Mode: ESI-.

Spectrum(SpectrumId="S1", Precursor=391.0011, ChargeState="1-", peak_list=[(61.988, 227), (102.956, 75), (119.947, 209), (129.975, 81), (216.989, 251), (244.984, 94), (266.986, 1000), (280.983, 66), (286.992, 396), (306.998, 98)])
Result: Likely inorganic or metal-containing ion. A better scan would help confirm this. Estimated probability 0.78. Retention 9.3 min. Energy setting: 35.

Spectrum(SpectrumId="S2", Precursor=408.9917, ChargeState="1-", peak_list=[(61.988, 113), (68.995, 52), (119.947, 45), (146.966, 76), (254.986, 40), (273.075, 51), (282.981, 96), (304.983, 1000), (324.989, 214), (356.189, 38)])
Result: Likely inorganic or metal-containing ion. Estimated probability 0.80. Retention 9.3 min. Energy setting: 35.

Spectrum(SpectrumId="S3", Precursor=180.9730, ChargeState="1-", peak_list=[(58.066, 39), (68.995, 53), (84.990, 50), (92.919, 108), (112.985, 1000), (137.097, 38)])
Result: [M-H+HCOONa]- of C2HF3O2, probably Trifluoroacetic acid, O=C(O)C(F)(F)F. Another ion of the same compound would help confirm this. Estimated probability 0.72. Retention 9.4 min. Energy setting: 35.
Peak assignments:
68.995 = CF3-
84.990 = CF3O-
112.985 = C2F3O2-

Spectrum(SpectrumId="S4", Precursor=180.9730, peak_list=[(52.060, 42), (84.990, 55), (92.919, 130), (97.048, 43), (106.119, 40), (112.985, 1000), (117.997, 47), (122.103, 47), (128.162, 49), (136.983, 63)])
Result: [M-H+HCOONa]- of C2HF3O2, probably Trifluoroacetic acid, O=C(O)C(F)(F)F. Class: Carboxylic acids and derivatives. Another ion of the same compound would help confirm this. Estimated probability 0.74. Retention 9.3 min. Energy setting: 35.
Peak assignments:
84.990 = CF3O-
112.985 = C2F3O2-
136.983 = C2HF3NaO2-

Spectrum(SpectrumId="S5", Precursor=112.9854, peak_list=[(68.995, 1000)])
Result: [M-H]- of C2HF3O2, probably Trifluoroacetic acid, O=C(O)C(F)(F)F. A better scan would help confirm this. Estimated probability 0.77. Retention 9.3 min. Energy setting: 35.
Peak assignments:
68.995 = CF3-
Ranked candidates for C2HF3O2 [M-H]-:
77% Trifluoroacetic acid, O=C(O)C(F)(F)F
23% not listed

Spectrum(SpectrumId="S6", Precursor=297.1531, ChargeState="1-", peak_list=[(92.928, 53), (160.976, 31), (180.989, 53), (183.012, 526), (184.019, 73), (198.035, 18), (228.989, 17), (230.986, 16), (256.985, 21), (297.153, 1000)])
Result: Tentative composition C16H25O3S-. A better scan would help confirm this. Estimated probability 0.70. Retention 9.3 min. Energy setting: 35.
Peak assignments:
183.012 = C8H7O3S-
184.019 = C8H8O3S-•
297.153 = precursor
Ranked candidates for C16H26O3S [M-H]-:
8% 4-decan-3-ylbenzenesulfonic acid, CCCCCCCC(CC)c1ccc(S(=O)(=O)O)cc1
3% C10-LAS, CCCCCCC(CCC)c1ccc(S(=O)(=O)O)cc1
89% not listed

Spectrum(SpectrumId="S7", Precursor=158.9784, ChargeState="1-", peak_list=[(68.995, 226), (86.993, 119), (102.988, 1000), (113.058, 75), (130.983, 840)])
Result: Probably not a sample metabolite as such: magnesium adduct ion, MgC3H3O6-. Estimated probability 0.86. Retention 9.3 min. Energy setting: 35.

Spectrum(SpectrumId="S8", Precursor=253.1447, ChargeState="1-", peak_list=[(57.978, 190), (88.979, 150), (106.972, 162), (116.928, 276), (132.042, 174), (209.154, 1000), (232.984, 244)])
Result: Likely formula C14H22O4 ([M-H]-, ion C14H21O4-). Estimated probability 0.79. Retention 9.4 min. Energy setting: 35.
Peak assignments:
209.154 = C13H21O2-
Ranked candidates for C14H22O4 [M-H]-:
13% C=C1C(=O)OC(CCCCCCCC)C1C(=O)O
87% not listed

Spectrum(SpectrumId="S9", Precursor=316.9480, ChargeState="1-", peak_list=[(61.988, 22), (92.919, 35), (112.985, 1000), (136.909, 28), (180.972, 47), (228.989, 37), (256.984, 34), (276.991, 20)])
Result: Likely inorganic or metal-containing ion. Estimated probability 0.80. Retention 9.4 min. Energy setting: 35.

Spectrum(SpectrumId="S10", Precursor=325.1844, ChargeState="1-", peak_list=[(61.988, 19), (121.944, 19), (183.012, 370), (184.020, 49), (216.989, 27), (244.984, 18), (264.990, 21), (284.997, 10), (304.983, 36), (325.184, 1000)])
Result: [M-H]- of C18H30O3S; a weak lead is 4-dodecan-6-ylbenzenesulfonic acid, CCCCCCC(CCCCC)c1ccc(S(=O)(=O)O)cc1 or something close to it. A better scan would help confirm this. Estimated probability 0.51. Retention 9.4 min. Energy setting: 35.
Peak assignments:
183.012 = C8H7O3S-
184.020 = C8H8O3S-•
325.184 = precursor
Ranked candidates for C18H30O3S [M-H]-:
30% 4-dodecan-3-ylbenzenesulfonic acid, CCCCCCCCCC(CC)c1ccc(S(=O)(=O)O)cc1
8% 4-dodecan-2-ylbenzenesulfonic acid, CCCCCCCCCCC(C)c1ccc(S(=O)(=O)O)cc1
3% 4-dodecan-6-ylbenzenesulfonic acid, CCCCCCC(CCCCC)c1ccc(S(=O)(=O)O)cc1
3% 4-(4,6,8-trimethylnonan-3-yl)benzenesulfonic acid, CCC(c1ccc(S(=O)(=O)O)cc1)C(C)CC(C)CC(C)C
56% not listed

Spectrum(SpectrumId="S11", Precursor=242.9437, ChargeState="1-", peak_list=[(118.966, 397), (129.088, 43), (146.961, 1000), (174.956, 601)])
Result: Likely inorganic or metal-containing ion. A better scan would help confirm this. Estimated probability 0.78. Retention 9.3 min. Energy setting: 35.

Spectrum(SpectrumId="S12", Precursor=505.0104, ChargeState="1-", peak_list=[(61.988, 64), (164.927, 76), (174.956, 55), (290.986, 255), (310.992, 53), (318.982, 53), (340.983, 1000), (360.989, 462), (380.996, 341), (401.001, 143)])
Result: Likely inorganic or metal-containing ion. Estimated probability 0.80. Retention 9.3 min. Energy setting: 35.

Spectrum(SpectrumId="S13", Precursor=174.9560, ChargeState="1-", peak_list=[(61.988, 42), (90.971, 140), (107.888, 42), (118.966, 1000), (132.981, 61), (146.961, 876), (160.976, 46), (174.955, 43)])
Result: Probably not a sample metabolite as such: calcium adduct ion, CaC3H3O6-. Estimated probability 0.89. Retention 9.3 min. Energy setting: 35.

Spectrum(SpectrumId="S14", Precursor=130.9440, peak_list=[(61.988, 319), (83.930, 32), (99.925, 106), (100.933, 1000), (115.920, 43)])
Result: Likely inorganic or metal-containing ion. Estimated probability 0.80. Retention 9.3 min. Energy setting: 35.

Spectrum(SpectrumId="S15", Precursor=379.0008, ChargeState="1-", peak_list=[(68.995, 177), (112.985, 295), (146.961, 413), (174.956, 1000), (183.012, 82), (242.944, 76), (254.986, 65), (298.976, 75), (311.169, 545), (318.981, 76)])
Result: Likely inorganic or metal-containing ion. Estimated probability 0.80. The spectrum may be mixed. Retention 9.4 min. Energy setting: 35.

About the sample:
Organism or sample type: Vibrio cholerae
Mass spectrometer: Thermo Fusion Orbitrap
Strain: N16961 background
Method: rp neg
Material: bacterial cells
Run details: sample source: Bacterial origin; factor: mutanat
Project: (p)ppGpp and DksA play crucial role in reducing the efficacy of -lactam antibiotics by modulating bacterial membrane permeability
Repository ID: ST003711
